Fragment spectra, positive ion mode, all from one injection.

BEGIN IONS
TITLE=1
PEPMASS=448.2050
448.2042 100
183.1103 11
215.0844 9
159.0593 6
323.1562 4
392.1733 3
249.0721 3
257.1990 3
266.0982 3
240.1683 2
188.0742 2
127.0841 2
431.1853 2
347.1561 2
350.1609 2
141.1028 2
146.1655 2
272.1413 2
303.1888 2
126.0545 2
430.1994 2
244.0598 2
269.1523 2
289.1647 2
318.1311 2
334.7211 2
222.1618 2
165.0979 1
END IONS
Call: Low-mass fragments fit 126.0545 C6H8NO2+. No confident formula. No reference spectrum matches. Eluted at 2.3 min.

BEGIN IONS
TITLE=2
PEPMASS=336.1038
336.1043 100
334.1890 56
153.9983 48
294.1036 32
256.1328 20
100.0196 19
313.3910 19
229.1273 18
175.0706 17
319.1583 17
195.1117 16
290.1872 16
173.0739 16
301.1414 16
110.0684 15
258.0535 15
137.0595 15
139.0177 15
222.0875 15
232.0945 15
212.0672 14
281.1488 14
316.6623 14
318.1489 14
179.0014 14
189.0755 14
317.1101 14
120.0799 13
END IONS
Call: Low-mass fragments fit 137.0595 C8H9O2+, 120.0799 C8H10N+. Often a marker: 120.0799 (phenylalanine immonium); isomers are possible. No confident formula. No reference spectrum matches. Eluted at 2.2 min.

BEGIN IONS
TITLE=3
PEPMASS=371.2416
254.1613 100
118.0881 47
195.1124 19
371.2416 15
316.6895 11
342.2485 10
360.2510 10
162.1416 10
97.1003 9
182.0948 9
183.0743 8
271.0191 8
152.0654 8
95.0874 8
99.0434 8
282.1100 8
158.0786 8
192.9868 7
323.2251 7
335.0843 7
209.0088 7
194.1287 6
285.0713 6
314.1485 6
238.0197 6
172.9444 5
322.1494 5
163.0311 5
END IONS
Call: Low-mass fragments fit 99.0434 C5H7O2+, 97.1003 C7H13+. No confident formula. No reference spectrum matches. Eluted at 0.9 min.

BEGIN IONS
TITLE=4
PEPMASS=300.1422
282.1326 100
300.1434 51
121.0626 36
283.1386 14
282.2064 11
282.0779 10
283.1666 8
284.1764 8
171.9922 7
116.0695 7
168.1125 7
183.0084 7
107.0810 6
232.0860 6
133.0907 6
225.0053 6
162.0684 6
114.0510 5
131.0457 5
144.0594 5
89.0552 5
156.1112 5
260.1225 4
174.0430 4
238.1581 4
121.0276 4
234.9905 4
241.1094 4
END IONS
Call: Low-mass fragments fit 168.1125 C8H14N3O+, 107.0810 C3H11N2O2+. No confident formula. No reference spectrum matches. Eluted at 0.8 min.

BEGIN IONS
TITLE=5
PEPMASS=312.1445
294.1334 100 C15H20NO5+ loss of H2O
276.1228 27 C15H18NO4+ loss of 2 H2O
248.1253 23
295.1354 10
166.0852 10 C9H12NO2+
197.1234 10
162.0912 10 C10H12NO+
159.0933 8
310.1031 8
190.0880 7
226.0745 7
107.0496 7 C7H7O+
294.0870 7
253.1408 6
145.0822 6
163.0955 6 C7H15O4+
174.0392 6 C6H8NO5+
174.0901 6 C11H12NO+
238.1049 5
243.7750 5
296.0938 5
307.2258 5
151.0362 5
250.1110 5
296.1519 5
157.0522 5
195.0005 5
207.0991 5
END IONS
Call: Ion formula probably C15H22NO6+. (p = 0.57). Eluted at 2.3 min.

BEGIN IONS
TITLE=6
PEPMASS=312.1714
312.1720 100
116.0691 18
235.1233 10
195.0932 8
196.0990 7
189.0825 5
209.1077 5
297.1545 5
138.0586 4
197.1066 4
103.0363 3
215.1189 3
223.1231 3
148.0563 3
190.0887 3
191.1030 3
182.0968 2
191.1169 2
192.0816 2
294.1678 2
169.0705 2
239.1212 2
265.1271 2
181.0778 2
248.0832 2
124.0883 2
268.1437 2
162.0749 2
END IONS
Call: Likely formula C15H22FN3O3 ([M+H]+, ion C15H23FN3O3+). Eluted at 2.6 min.

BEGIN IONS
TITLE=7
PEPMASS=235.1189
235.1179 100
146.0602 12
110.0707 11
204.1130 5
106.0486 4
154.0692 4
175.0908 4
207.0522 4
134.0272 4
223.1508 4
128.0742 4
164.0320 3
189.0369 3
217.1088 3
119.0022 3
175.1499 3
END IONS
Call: [M+H]+ of C11H14N4O2; best candidate, uncertain: Cyclo(his-pro), O=C1C(Cc2cnc[nH]2)N=C(O)C2CCCN12. Eluted at 0.7 min.

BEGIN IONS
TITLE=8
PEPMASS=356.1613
356.1614 100 C16H23FN3O5+ precursor
177.0818 10 C10H10FN2+
314.1513 10
267.1368 9 C13H18FN3O2+•
311.1274 8
183.0929 7 C9H12FN2O+
294.1598 6 C15H21FN3O2+ loss of CH2O3
238.1019 6
338.1504 5 C16H21FN3O4+ loss of H2O
280.1063 5
252.1155 4 C14H17FO3+•
208.1003 4 C11H13FN2O+•
191.0968 4 C11H12FN2+
165.0795 4
270.1236 3
312.1681 3
139.0673 3
235.1235 3 C13H16FN2O+
236.1170 3 C15H14N3+
148.0547 3 C9H7FN+
207.0918 2
169.0775 2 C8H10FN2O+
209.1069 2
195.0890 2
171.0861 2
315.1596 2
296.1396 2 C14H19FN3O3+ loss of C2H4O2
175.0687 2
END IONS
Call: Ion formula probably C16H23FN3O5+. (p = 0.57). Eluted at 2.6 min.

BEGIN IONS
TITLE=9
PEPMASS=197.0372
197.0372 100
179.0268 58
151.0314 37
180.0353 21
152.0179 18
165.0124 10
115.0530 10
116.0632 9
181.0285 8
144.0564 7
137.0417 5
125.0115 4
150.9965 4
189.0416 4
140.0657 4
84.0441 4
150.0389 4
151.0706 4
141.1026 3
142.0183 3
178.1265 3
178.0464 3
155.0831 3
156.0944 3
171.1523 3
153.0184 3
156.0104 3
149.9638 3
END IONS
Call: Precursor loses H2O to 179.0268, CH2O2 to 151.0314. Low-mass fragments fit 84.0441 C4H6NO+. No confident formula. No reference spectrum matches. Eluted at 2.6 min.

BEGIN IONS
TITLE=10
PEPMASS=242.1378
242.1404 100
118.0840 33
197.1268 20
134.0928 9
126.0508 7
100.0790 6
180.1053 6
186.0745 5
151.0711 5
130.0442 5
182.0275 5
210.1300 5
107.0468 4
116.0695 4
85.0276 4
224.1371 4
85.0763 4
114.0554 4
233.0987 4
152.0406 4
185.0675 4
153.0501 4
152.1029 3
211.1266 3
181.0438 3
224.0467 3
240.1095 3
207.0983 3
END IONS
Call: Precursor loses C4H8 to 186.0745. Low-mass fragments fit 85.0276 C4H5O2+. No confident formula. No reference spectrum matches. Eluted at 2.5 min.

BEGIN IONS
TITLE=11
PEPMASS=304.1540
286.1431 100 C17H20NO3+ loss of H2O
304.1536 88 C17H22NO4+ precursor
199.0776 15
287.1497 14 C17H21NO3+•
242.1168 8 C15H16NO2+ loss of C2H6O2
268.1339 7
227.0929 6
151.0739 6 C9H11O2+
225.0889 6
215.1077 6
243.1026 5
188.0788 4
212.0720 4
211.0963 3
183.0752 3
181.0654 3
175.0824 3
190.0897 3
226.0970 3
198.0993 3
197.0904 3
207.0795 3
214.0885 3
178.0759 2
114.9305 2
243.1273 2
213.0888 2
159.0818 2
END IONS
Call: Likely formula C17H21NO4 ([M+H]+, ion C17H22NO4+). This scan alone may not settle the call. (p = 0.89). Eluted at 2.4 min.
Possible structures for C17H21NO4 [M+H]+ (probability): 0.41 Hydromorphinol, CN1CCC23c4c5ccc(O)c4OC2C(O)CCC3(O)C1C5 | 0.06 COc1ccc2c(c1O)C13CCNC(C2)C1(O)CCC(=O)C3 | 0.06 nor-6-Oxycodol, COc1ccc2c3c1OC1C(O)CCC4(O)C(C2)NCCC314 | 0.47 other

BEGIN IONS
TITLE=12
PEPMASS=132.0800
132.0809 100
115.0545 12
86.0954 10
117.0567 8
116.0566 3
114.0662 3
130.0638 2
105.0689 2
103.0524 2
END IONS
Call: Precursor loses HCN to 105.0689. Low-mass fragments fit 105.0689 C8H9+. No confident formula. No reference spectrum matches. Eluted at 2.3 min.

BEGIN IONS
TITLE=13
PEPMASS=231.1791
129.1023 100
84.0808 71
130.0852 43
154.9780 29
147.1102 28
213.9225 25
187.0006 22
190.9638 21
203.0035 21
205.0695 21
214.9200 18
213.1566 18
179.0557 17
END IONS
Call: No confident formula. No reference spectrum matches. Eluted at 1.8 min.

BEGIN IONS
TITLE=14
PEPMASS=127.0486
127.0501 100 C5H7N2O2+ precursor
110.0242 11 C5H4NO2+ loss of NH3
84.9587 11
84.0431 7 C4H6NO+ loss of HNCO
102.9701 4
81.0448 3 C4H5N2+ loss of CH2O2
END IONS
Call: Likely formula C5H6N2O2 ([M+H]+, ion C5H7N2O2+). (p = 0.71). Eluted at 0.8 min.

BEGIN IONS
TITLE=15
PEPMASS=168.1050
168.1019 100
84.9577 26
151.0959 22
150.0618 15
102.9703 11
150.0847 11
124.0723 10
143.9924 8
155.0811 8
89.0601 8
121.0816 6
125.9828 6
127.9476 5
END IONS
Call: No confident formula. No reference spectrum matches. Eluted at 1.5 min.

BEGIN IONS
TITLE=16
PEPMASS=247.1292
247.1284 100 C10H19N2O5+ precursor
201.1217 66 C9H17N2O3+ loss of CH2O2
132.1003 40
86.0963 38 C5H12N+
229.1137 21
155.1195 13
212.0912 12 C10H14NO4+ loss of H2O + NH3
128.0090 12 C5H4O4+•
156.1005 12 C8H14NO2+ loss of C2H5NO3
127.0143 10 C4H3N2O3+
88.0400 10
166.0870 9
202.1263 9
104.1154 8
89.0431 7
113.1056 7
229.0587 7
245.0738 7
228.0609 6
121.0844 6
98.0248 6
130.0867 6 C6H12NO2+
230.9680 5
133.0988 5
179.0013 5
193.1159 5
245.0946 5
191.0160 4
END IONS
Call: Likely formula C10H18N2O5 ([M+H]+, ion C10H19N2O5+). (p = 0.80). Eluted at 2.3 min.
Possible structures for C10H18N2O5 [M+H]+ (probability): 0.06 aspartylleucine, CC(C)CC(NC(=O)C(N)CC(=O)O)C(=O)O | 0.06 Asp-Ile, CCC(C)C(NC(=O)C(N)CC(=O)O)C(=O)O | 0.88 other

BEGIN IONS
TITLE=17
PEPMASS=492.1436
492.1416 100 C22H26N3O8S+ precursor
316.1113 68
182.0626 43 C9H12NOS+
135.0542 16 C7H7N2O+
317.1147 14
150.0911 11 C9H12NO+
151.0994 6
168.1030 5
283.1390 4
318.1136 4
183.0643 4
266.0937 4
210.1125 3 C11H16NO3+
166.0351 3
343.1481 3
490.1277 2
251.0692 2
252.0764 2
184.0580 2
490.2530 2
204.8309 2
311.0856 2
193.0836 2
205.0939 2
262.1601 2
294.0421 2
168.0261 2
188.0659 2
END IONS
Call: Ion formula probably C22H26N3O8S+. (p = 0.70). Eluted at 2.5 min.
Possible structures for C22H25N3O8S [M+H]+ (probability): 0.17 COc1c(C)cnc(CSc2nc3ccc(OC4OC(C(=O)O)C(O)C(O)C4O)cc3[nH]2)c1C (in silico) | 0.83 other

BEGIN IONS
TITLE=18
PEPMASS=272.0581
140.0158 100 C6H6NOS+
208.0427 97 C10H10NO2S+ loss of CH2O2 + H2O
166.0313 54 C8H8NOS+
226.0497 39
272.0582 24 C11H14NO5S+ precursor
209.0486 21
86.0955 17
182.0259 17 C8H8NO2S+ loss of C3H6O3
167.0150 15 C8H7O2S+
179.1011 14
198.0827 11
188.0455 10
87.0417 9
205.0496 9 C11H9O4+ loss of H5NOS
216.0846 9
200.1255 8
113.9845 8
212.0380 8
214.0995 8
227.0712 8
244.1625 8
207.1162 7
103.0374 7
141.0575 7
194.0219 7
141.0201 6
164.1015 6
165.0267 6
END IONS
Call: Likely formula C11H13NO5S ([M+H]+, ion C11H14NO5S+). This scan alone may not settle the call. (p = 0.86). Eluted at 2.4 min.
Possible structures for C11H13NO5S [M+H]+ (probability): 0.18 CC(=O)Nc1ccc(O)c(SCC(O)C(=O)O)c1 (in silico) | 0.82 other

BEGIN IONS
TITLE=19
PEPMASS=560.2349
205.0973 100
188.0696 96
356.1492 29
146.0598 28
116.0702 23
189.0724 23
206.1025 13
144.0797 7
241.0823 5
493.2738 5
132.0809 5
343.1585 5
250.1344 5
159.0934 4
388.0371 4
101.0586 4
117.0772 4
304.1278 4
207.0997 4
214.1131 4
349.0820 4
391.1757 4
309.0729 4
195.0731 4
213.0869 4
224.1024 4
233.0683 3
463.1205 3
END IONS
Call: Low-mass fragments fit 144.0797 C10H10N+, 116.0702 C5H10NO2+. No confident formula. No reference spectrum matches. Eluted at 2.3 min.

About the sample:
Organism or sample type: Homo sapiens
Acquired on: maXis impact HD
Preparation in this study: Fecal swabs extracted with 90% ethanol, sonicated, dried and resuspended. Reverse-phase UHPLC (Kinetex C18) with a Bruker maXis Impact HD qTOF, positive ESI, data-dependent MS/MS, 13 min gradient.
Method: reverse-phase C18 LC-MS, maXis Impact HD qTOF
Material: stool (fecal swab)
Extract: 90% ethanol-water
Title: American Gut Phase 1 - Metabolomics
